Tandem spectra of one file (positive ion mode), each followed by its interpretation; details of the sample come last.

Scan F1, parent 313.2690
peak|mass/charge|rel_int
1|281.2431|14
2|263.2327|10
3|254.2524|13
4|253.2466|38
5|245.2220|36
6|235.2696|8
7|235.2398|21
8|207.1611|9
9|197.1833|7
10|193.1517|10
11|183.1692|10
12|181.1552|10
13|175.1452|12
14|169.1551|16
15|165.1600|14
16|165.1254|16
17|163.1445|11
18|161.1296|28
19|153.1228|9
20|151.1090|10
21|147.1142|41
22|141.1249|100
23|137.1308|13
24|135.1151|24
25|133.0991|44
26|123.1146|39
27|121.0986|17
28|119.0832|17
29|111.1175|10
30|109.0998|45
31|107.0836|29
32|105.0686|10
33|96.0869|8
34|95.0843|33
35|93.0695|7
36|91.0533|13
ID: Precursor loses CH4O to 281.2431, C2H4O2 to 253.2466. By mass alone: 111.1175 C8H15+. No formula scored well. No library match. Eluted at 738 s.

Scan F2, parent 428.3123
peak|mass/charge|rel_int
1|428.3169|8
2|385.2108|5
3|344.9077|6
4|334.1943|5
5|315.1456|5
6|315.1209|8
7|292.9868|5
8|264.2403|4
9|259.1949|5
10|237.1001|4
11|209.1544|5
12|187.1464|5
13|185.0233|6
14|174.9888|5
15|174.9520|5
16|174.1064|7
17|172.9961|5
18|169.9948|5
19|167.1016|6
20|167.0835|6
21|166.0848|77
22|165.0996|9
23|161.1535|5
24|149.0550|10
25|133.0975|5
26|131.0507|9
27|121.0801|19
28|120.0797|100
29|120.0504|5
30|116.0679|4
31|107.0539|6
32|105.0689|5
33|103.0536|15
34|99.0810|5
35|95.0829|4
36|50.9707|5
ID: Formula candidates: C22H42N3O5+ (65% of fragment height). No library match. Eluted at 714 s.

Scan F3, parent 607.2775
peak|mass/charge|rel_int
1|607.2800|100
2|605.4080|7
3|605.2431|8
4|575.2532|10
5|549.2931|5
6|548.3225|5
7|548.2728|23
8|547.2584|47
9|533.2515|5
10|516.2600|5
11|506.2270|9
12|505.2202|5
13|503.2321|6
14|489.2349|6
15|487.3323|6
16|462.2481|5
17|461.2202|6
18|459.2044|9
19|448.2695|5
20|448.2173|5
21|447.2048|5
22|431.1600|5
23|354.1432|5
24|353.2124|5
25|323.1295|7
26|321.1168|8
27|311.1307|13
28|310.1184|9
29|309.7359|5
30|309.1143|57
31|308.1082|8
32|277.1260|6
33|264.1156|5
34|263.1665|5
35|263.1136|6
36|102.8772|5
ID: Precursor loses CH4O to 575.2532, C2H4O2 to 547.2584, C6H10O4 to 461.2202. No formula scored well. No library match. Eluted at 795 s.

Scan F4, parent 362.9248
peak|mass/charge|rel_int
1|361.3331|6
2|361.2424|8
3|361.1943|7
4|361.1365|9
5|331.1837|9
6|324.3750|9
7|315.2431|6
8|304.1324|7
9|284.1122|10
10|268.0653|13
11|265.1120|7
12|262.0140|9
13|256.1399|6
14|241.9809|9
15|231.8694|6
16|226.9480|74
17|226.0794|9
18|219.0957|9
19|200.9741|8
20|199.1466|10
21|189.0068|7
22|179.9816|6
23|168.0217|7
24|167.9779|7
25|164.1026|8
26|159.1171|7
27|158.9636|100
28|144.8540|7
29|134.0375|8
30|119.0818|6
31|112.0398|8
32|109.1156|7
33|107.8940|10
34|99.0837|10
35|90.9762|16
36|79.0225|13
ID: By mass alone: 159.1171 C12H15+, 112.0398 C5H6NO2+. No formula scored well. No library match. Eluted at 972 s.

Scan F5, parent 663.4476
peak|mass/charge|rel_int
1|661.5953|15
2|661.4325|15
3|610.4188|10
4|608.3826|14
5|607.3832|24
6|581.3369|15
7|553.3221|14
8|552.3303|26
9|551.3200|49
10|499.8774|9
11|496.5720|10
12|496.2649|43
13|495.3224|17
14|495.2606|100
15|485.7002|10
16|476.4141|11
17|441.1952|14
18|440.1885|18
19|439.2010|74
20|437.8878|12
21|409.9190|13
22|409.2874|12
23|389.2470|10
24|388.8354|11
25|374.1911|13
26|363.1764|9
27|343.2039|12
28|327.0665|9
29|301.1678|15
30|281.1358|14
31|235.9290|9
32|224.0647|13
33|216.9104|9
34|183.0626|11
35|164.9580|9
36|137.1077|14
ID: Precursor loses C4H8 to 607.3832. By mass alone: 137.1077 C8H13N2+. Formula candidates: C38H63O9+ (64% of fragment height). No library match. Eluted at 937 s.

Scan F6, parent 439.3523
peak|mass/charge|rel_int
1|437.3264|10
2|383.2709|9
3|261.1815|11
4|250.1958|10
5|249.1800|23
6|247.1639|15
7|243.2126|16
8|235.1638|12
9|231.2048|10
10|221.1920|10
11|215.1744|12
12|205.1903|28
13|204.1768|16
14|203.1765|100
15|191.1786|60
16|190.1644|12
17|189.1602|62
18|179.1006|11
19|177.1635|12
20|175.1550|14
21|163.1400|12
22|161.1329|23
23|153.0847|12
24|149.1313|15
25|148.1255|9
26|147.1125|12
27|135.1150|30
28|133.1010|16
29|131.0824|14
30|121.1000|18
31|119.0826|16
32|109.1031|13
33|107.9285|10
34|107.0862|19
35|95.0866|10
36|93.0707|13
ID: By mass alone: 161.1329 C12H17+, 147.1125 C6H15N2O2+, 107.0862 C8H11+, 95.0866 C7H11+, 93.0707 C7H9+. No formula scored well. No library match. Eluted at 695 s.

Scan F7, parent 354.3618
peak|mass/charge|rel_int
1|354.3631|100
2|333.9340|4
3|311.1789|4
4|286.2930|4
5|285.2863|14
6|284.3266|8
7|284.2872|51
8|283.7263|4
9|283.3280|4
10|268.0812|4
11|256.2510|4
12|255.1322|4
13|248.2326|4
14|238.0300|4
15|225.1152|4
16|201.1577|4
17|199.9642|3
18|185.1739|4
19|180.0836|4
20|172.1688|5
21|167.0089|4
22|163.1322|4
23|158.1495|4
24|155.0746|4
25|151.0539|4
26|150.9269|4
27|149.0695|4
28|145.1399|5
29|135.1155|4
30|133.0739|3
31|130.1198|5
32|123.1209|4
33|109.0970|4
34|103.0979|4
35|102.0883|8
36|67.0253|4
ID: By mass alone: 103.0979 C3H11N4+. No formula scored well. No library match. Eluted at 832 s.

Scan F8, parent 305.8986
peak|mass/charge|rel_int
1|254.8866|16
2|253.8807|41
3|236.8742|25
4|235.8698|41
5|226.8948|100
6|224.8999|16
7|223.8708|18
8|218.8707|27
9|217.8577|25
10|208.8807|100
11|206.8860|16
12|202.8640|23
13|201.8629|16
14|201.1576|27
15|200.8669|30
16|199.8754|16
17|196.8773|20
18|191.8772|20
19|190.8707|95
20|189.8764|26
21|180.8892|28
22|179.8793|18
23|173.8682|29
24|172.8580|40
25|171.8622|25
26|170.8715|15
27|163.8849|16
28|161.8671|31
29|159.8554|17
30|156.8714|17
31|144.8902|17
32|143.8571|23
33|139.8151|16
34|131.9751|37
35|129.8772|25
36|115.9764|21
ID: Reads as inorganic or metal-containing ion. This scan alone may not settle the call. (p = 0.64). Eluted at 1005 s.

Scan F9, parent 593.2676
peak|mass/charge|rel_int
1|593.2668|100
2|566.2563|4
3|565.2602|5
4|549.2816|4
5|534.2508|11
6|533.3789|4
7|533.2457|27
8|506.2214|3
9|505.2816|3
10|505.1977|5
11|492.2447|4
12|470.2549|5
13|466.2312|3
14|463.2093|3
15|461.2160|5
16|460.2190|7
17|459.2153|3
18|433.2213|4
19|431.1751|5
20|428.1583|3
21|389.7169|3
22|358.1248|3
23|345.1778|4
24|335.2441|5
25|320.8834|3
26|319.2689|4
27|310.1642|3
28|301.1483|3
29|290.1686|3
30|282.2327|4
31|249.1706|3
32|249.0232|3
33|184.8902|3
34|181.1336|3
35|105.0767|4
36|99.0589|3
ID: Precursor loses HCN to 566.2563, C2H4O2 to 533.2457. No formula scored well. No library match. Eluted at 742 s.

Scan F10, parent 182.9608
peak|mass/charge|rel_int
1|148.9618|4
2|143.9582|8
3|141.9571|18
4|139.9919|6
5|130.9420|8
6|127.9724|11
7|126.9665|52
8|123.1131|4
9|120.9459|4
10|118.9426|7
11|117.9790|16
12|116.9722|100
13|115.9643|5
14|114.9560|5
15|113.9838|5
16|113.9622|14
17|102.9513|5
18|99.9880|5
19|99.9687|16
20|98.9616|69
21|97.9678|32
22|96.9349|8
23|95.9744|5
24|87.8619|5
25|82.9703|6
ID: Reads as inorganic or metal-containing ion. (p = 0.80). Eluted at 975 s.

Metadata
The study covers: Homo sapiens, Rattus norvegicus
MS platform: maXis
Preparation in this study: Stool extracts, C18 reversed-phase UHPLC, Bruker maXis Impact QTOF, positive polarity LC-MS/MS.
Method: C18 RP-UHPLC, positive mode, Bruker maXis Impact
Material: stool
Title: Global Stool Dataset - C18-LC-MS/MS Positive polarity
Tags: Stool
Accession: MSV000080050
